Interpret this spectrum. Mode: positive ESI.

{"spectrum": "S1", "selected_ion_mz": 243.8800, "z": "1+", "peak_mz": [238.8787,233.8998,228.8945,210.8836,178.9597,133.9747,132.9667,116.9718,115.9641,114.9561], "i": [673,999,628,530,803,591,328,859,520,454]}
Reads as inorganic or metal-containing ion. Confidence 0.80. RT 11.9 min.

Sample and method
Organism: Homo sapiens
Mass spectrometer: Q Exactive
Preparation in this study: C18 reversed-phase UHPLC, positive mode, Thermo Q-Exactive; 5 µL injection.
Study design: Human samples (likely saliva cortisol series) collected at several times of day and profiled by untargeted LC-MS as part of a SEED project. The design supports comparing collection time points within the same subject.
Sample: time: 19:00; method: C18 reversed-phase, positive mode, Q Exactive
Data set: SEED - - part 1 Jan 2018
MassIVE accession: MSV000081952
